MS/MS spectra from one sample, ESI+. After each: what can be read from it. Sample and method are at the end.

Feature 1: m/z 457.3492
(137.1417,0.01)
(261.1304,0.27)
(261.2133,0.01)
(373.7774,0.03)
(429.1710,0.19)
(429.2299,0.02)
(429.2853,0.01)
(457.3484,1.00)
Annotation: Likely formula C24H50O6 ([M+Na]+, ion C24H50NaO6+). A better scan would help confirm this. tR 571 s.
Possible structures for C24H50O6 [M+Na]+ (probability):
- CCCCCCCCCCCCCCOCCOCCOCCOCCOCCO 30%
- none of these 70%

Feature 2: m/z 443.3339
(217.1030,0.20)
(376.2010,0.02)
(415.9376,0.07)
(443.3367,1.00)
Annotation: Tentative composition C23H48NaO6+. A better scan would help confirm this. tR 558 s.
Possible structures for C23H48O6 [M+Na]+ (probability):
- 2-[2-[2-[2-(2-tridecoxyethoxy)ethoxy]ethoxy]ethoxy]ethanol, CCCCCCCCCCCCCOCCOCCOCCOCCOCCO 17%
- CC(C)CCCCCCCCCCOCCOCCOCCOCCOCCO 3%
- none of these 80%

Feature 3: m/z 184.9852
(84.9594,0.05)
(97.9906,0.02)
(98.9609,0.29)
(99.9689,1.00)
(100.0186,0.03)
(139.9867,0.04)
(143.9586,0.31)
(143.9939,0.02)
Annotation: Likely inorganic or metal-containing ion. tR 595 s.

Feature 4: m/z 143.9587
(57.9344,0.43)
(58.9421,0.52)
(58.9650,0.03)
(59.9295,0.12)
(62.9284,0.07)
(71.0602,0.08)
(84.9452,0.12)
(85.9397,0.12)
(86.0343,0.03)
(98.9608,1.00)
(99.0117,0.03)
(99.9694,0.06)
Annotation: Likely inorganic or metal-containing ion. tR 591 s.

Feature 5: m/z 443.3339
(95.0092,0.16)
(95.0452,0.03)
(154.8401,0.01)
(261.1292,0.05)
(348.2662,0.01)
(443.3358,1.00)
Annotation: Tentative composition C23H48NaO6+. A better scan would help confirm this. tR 564 s.
Possible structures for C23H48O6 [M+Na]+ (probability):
- 2-[2-[2-[2-(2-tridecoxyethoxy)ethoxy]ethoxy]ethoxy]ethanol, CCCCCCCCCCCCCOCCOCCOCCOCCOCCO 19%
- CCCCCCCCC(CCCC)OCCOCCOCCOCCOCCO 4%
- CCCCCCCC(CCCCC)OCCOCCOCCOCCOCCO 3%
- CCCCCCCCCC(CCC)OCCOCCOCCOCCOCCO 3%
- none of these 71%

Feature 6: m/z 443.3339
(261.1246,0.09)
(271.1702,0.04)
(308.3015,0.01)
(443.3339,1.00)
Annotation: Tentative composition C23H48NaO6+. A better scan would help confirm this. tR 578 s.

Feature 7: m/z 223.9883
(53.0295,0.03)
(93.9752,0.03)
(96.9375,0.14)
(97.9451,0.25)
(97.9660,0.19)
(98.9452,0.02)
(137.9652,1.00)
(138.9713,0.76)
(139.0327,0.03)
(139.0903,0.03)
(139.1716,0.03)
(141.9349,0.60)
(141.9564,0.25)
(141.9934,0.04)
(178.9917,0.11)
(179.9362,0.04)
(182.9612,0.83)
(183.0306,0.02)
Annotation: Likely inorganic or metal-containing ion. tR 591 s.

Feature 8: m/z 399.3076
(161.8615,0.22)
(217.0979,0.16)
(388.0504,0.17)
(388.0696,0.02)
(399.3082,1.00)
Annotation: Tentative composition C21H44NaO5+. tR 575 s.

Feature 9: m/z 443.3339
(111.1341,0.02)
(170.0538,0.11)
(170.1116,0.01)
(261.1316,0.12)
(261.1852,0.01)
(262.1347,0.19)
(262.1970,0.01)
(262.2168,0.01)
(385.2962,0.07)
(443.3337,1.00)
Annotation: Likely formula C23H48O6 ([M+Na]+, ion C23H48NaO6+). tR 545 s.

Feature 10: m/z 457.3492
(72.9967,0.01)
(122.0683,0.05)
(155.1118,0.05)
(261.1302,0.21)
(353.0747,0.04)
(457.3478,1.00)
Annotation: Likely formula C24H50O6 ([M+Na]+, ion C24H50NaO6+). A better scan would help confirm this. tR 573 s.
Possible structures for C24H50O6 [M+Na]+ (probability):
- CCCCCCCCCCCCCCOCCOCCOCCOCCOCCO 30%
- none of these 70%

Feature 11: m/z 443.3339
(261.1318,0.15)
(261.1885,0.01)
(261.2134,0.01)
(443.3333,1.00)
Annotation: Likely formula C23H48O6 ([M+Na]+, ion C23H48NaO6+). Likely class: Organooxygen compounds. tR 581 s.
Possible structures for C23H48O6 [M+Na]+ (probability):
- CCCCCCCCCCCC(C)OCCOCCOCCOCCOCCO (in silico) 7%
- 2-[2-[2-[2-(2-tridecoxyethoxy)ethoxy]ethoxy]ethoxy]ethanol, CCCCCCCCCCCCCOCCOCCOCCOCCOCCO 7%
- CCCCCCCCCC(CCC)OCCOCCOCCOCCOCCO 4%
- none of these 82%

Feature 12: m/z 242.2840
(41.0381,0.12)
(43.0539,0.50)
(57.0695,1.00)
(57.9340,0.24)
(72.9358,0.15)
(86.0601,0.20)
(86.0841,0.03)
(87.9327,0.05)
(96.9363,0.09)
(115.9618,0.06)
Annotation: Composition C16H36N+; not identified further. A better scan would help confirm this. tR 592 s.

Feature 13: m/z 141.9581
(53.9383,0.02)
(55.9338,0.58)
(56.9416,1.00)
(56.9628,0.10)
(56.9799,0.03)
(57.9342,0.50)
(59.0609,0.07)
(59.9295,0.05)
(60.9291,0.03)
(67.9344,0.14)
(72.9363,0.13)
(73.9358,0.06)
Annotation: Likely inorganic or metal-containing ion. tR 594 s.

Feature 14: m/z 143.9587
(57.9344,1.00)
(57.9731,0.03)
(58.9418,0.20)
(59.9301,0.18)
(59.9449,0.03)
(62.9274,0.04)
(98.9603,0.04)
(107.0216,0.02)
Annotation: Likely inorganic or metal-containing ion. tR 591 s.

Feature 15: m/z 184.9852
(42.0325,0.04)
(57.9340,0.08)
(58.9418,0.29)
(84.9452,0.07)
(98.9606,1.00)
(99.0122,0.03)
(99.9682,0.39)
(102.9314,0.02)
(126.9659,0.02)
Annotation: Likely inorganic or metal-containing ion. tR 593 s.

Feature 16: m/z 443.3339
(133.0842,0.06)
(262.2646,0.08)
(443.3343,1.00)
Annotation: Tentative composition C23H48NaO6+. A better scan would help confirm this. tR 552 s.

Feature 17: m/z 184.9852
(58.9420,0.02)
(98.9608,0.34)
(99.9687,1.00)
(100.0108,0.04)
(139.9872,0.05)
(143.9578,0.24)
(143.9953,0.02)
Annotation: Likely inorganic or metal-containing ion. tR 592 s.

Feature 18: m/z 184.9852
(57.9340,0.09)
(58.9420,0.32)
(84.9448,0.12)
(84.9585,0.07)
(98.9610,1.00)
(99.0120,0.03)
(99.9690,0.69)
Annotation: Likely inorganic or metal-containing ion. tR 595 s.

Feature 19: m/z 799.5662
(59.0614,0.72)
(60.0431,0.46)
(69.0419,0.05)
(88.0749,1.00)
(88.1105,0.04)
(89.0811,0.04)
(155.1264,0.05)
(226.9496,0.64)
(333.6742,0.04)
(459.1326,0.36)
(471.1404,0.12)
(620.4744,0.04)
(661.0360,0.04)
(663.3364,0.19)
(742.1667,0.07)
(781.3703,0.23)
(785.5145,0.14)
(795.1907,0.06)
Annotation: Small ions: 88.0749 C4H10NO+, 60.0431 C2H6NO+, 59.0614 C2H7N2+. Formula: undetermined. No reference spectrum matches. tR 585 s.

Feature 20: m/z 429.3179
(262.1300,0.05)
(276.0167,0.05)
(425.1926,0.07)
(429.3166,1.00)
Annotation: Tentative composition C22H46NaO6+. A better scan would help confirm this. tR 568 s.

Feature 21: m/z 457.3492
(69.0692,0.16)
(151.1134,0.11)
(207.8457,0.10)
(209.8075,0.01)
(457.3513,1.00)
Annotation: Tentative composition C24H50NaO6+. A better scan would help confirm this. tR 583 s.

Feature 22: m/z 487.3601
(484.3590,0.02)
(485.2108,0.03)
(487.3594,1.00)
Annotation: Tentative composition C25H52NaO7+. A better scan would help confirm this. tR 546 s.

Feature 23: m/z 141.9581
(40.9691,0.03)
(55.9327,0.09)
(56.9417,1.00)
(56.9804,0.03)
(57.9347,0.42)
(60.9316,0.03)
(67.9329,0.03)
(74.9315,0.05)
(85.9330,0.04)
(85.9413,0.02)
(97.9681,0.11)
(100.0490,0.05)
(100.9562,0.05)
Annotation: Likely inorganic or metal-containing ion. tR 594 s.

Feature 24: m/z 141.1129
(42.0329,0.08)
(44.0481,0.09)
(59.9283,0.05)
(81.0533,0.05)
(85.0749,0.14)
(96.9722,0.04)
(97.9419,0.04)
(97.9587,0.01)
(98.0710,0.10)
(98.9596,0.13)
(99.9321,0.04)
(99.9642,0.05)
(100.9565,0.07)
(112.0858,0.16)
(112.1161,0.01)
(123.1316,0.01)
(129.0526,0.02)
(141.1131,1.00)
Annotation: [M+H]+ of C6H12N4; a weak lead is Methenamine, C1N2CN3CN1CN(C2)C3 or something close to it. tR 590 s.

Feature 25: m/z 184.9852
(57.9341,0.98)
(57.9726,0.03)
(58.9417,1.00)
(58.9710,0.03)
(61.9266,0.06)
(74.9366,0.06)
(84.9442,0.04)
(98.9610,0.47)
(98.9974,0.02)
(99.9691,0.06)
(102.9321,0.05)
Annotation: Likely inorganic or metal-containing ion. tR 590 s.

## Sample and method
Organism: Thapsia garganica
Preparation in this study: Tissues snap frozen, stored at -20C, extracted and analysed by LC-MS on an Agilent 6545 Q-TOF.
Study: Thapsia Chemical Defense
Tags: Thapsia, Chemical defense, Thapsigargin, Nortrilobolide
